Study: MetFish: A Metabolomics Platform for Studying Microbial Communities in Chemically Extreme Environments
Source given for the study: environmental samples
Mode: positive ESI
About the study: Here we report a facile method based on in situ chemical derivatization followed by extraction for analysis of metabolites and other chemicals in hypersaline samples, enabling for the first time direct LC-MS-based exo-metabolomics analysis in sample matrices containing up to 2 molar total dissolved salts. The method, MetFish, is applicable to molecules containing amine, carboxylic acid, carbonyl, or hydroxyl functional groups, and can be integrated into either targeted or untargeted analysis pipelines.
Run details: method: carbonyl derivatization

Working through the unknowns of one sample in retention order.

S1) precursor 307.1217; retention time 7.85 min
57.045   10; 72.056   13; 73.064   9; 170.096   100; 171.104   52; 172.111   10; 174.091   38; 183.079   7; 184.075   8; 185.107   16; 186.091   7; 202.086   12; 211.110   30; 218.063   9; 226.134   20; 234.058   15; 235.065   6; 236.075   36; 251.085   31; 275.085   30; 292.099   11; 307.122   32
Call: Formula candidates: C14H19N4O2S+ (score 0.60, explains 100%); C16H20ClN2O2+ (score 0.18, explains 94%). The first would be C14H18N4O2S as [M+H]+. Under C14H19N4O2S+: peaks explained: 251.085 C12H15N2O2S+, 235.065 C10H11N4OS+, 234.058 C12H12NO2S+, 226.134 C14H16N3+, 218.063 C12H12NOS+, 186.091 C12H12NO+, 185.107 C12H13N2+, 172.111 C12H14N+, 170.096 C12H12N+, 73.064 C4H9O+, 57.045 C2H5N2+.

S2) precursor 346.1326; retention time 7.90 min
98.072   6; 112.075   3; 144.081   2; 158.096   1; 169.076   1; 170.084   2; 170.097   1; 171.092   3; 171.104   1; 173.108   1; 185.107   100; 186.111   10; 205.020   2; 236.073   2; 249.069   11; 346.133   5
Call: Tentative composition C16H20N5O2S+.
Peak assignments: m/z 98.072 C4H8N3+; m/z 185.107 C12H13N2+; m/z 249.069 C12H13N2O2S+; m/z 346.133 precursor

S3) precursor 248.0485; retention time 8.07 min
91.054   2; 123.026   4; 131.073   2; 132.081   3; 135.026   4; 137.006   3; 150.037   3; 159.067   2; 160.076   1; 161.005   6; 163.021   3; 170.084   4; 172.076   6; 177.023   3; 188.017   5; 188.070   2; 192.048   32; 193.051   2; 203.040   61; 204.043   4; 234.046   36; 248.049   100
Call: Formula candidates: C11H10N3O2S+ (score 0.85, explains 93%). The first would be C11H9N3O2S as [M+H]+. Under C11H10N3O2S+: peaks explained: 192.048 C10H10NOS+, 188.017 C10H6NOS+, 172.076 C11H10NO+, 163.021 C9H7OS+, 161.005 C9H5OS+, 150.037 C8H8NS+, 137.006 C7H5OS+, 135.026 C8H7S+, 132.081 C9H10N+, 123.026 C7H7S+.

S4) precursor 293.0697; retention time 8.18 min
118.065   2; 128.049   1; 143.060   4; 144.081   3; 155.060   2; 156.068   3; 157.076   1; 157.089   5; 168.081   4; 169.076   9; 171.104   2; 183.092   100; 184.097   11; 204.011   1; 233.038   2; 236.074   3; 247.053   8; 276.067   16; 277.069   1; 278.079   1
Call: Likely formula C12H12N4O3S ([M+H]+, ion C12H13N4O3S+). Much of the strong signal is not assigned to this ion.

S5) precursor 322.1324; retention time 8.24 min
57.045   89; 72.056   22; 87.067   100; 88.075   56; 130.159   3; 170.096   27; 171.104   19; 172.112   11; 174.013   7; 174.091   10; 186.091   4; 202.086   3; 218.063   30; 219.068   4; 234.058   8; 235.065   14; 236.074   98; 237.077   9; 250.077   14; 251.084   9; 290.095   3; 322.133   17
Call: Tentatively CN=C(N)NNS(=O)(=O)c1cccc2c(N(C)C)cccc12 or a related isomer (C14H19N5O2S, [M+H]+).
Peak assignments: m/z 57.045 C2H5N2+; m/z 170.096 C12H12N+; m/z 172.112 C12H14N+; m/z 218.063 C12H12NOS+; m/z 235.065 C10H11N4OS+; m/z 250.077 C10H12N5OS+; m/z 251.084 C12H15N2O2S+; m/z 322.133 precursor
Structure candidates for C14H19N5O2S [M+H]+, most likely first: CN=C(N)NNS(=O)(=O)c1cccc2c(N(C)C)cccc12 (0.37); CC(=NN)NNS(=O)(=O)c1cccc2c(N(C)C)cccc12 (in silico) (0.05); something else (0.58)

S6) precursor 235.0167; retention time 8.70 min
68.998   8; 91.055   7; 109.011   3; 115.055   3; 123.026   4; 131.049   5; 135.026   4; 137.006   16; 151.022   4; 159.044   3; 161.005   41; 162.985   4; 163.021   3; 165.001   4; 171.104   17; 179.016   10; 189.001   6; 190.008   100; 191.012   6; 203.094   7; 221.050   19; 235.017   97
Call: Tentative composition C10H7N2O3S+.

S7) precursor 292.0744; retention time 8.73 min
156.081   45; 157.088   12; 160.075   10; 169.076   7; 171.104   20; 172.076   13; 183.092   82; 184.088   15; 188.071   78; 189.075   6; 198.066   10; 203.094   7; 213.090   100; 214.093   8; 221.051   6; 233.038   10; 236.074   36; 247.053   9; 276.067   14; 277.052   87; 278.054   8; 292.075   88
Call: Likely formula C13H13N3O3S ([M+H]+, ion C13H14N3O3S+).
Peak assignments: m/z 156.081 C11H10N+; m/z 160.075 C10H10NO+; m/z 169.076 C11H9N2+; m/z 172.076 C11H10NO+; m/z 183.092 C12H11N2+; m/z 184.088 C11H10N3+; m/z 188.071 C11H10NO2+; m/z 198.066 C11H8N3O+; m/z 233.038 C11H9N2O2S+; m/z 247.053 C12H11N2O2S+; m/z 292.075 precursor

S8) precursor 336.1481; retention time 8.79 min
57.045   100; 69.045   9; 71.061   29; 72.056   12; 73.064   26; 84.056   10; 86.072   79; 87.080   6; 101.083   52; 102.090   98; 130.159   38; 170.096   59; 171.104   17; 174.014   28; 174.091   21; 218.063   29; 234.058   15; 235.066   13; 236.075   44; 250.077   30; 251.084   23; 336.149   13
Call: Tentative composition C15H22N5O2S+.
Peak assignments: m/z 57.045 C2H5N2+; m/z 69.045 C3H5N2+; m/z 71.061 C3H7N2+; m/z 73.064 C4H9O+; m/z 84.056 C3H6N3+; m/z 86.072 C3H8N3+; m/z 170.096 C12H12N+; m/z 218.063 C12H12NOS+; m/z 235.066 C10H11N4OS+; m/z 250.077 C10H12N5OS+; m/z 251.084 C12H15N2O2S+; m/z 336.149 precursor

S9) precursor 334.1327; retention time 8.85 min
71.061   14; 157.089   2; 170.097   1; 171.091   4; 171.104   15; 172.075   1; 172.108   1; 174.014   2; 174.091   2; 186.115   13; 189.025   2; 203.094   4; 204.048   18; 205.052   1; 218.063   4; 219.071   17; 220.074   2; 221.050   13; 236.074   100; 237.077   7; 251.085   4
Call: Formula candidates: C15H20N5O2S+ (score 0.21, explains 100%). By mass alone: 71.061 C3H7N2+.

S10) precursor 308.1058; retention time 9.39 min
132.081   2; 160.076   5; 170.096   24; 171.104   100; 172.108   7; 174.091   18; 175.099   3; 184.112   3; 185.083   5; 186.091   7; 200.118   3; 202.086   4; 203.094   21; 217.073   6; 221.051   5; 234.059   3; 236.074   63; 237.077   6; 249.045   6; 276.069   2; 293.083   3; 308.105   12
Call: Likely formula C14H17N3O3S ([M+H]+, ion C14H18N3O3S+).
Peak assignments: m/z 160.076 C10H10NO+; m/z 170.096 C12H12N+; m/z 186.091 C12H12NO+; m/z 308.105 precursor
Structure candidates for C14H17N3O3S [M+H]+, most likely first: CC(=O)NNS(=O)(=O)c1cccc2c(N(C)C)cccc12 (in silico) (0.13); CN(C)c1cccc2c(S(=O)(=O)NCC(N)=O)cccc12 (0.04); something else (0.83)

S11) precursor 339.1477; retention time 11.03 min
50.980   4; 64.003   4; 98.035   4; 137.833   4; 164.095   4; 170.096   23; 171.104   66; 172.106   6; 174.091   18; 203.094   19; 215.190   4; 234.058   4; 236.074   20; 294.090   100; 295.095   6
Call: Formula candidates: C15H23N4O3S+ (score 0.15, explains 84%). Neutral losses: C2H7N to 294.090.

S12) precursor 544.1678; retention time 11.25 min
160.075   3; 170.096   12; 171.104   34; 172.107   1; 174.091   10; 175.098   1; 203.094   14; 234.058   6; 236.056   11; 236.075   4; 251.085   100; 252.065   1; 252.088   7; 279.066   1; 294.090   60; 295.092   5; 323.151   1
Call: Formula candidates: C23H30NO14+ (score 0.27, explains 98%).

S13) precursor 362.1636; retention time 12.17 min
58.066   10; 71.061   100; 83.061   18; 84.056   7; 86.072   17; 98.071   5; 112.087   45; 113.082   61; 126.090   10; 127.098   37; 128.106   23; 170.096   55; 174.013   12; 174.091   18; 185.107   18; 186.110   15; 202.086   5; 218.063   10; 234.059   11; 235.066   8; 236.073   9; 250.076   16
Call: Tentative composition C17H24N5O2S+.
Peak assignments: m/z 58.066 C3H8N+; m/z 71.061 C3H7N2+; m/z 83.061 C4H7N2+; m/z 84.056 C3H6N3+; m/z 86.072 C3H8N3+; m/z 98.071 C4H8N3+; m/z 112.087 C5H10N3+; m/z 113.082 C4H9N4+; m/z 127.098 C5H11N4+; m/z 170.096 C12H12N+; m/z 185.107 C12H13N2+; m/z 218.063 C12H12NOS+; m/z 234.059 C12H12NO2S+; m/z 235.066 C10H11N4OS+; m/z 250.076 C10H12N5OS+

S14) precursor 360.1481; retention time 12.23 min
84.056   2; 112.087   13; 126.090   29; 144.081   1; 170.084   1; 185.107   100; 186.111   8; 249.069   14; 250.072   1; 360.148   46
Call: Tentative composition C19H23ClN3O2+. A better scan would help confirm this.
Peak assignments: m/z 112.087 C5H10N3+; m/z 185.107 C12H13N2+; m/z 249.069 C14H14ClO2+; m/z 360.148 precursor

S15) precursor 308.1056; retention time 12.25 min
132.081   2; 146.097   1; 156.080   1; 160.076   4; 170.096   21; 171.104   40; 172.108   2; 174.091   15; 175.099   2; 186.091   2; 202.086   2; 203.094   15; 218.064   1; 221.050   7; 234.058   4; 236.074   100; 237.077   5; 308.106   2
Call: Likely formula C14H17N3O3S ([M+H]+, ion C14H18N3O3S+).
Peak assignments: m/z 170.096 C12H12N+; m/z 234.058 C12H12NO2S+; m/z 308.106 precursor
Structure candidates for C14H17N3O3S [M+H]+, most likely first: CC(=O)NNS(=O)(=O)c1cccc2c(N(C)C)cccc12 (in silico) (0.13); CN(C)c1cccc2c(S(=O)(=O)NCC(N)=O)cccc12 (0.04); something else (0.83)

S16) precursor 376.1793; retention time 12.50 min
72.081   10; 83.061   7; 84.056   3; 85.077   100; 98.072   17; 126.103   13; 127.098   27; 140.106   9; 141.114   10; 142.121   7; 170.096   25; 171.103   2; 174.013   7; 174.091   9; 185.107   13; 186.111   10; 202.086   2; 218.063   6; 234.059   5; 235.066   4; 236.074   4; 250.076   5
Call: Formula candidates: C18H26N5O2S+ (score 0.11, explains 100%). By mass alone: 85.077 C4H9N2+, 72.081 C4H10N+.

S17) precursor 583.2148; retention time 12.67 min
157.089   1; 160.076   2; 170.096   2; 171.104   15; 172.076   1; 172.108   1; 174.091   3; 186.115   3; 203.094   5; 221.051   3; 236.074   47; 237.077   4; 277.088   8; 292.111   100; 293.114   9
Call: Tentative composition C28H35N6O4S2+. Likely class: Naphthalenes.

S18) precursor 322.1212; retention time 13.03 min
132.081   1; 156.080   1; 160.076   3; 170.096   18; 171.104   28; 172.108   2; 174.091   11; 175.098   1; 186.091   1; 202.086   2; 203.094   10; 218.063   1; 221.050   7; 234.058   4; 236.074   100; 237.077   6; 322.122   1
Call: Tentative composition C15H20N3O3S+.
Peak assignments: m/z 170.096 C12H12N+; m/z 322.122 precursor

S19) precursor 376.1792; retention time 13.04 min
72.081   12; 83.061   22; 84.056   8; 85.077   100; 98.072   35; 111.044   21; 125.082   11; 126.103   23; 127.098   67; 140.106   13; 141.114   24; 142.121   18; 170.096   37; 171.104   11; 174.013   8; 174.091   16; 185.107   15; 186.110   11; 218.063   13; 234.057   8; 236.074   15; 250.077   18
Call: By mass alone: 85.077 C4H9N2+, 72.081 C4H10N+.

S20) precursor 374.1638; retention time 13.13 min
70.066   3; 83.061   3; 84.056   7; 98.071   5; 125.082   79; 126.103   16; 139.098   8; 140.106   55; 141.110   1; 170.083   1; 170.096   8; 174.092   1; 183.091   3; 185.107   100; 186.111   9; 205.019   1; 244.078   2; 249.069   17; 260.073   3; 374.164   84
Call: No confident match or formula.

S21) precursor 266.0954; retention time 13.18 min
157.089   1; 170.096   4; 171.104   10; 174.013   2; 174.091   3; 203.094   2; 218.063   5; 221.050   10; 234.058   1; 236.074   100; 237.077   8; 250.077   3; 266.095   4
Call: Reads as metal adduct ion.

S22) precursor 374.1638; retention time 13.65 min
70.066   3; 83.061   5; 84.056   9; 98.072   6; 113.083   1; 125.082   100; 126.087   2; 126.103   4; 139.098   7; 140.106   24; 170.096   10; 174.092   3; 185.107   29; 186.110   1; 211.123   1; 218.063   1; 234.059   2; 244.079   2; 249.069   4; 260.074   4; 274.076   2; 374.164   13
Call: Unassigned.
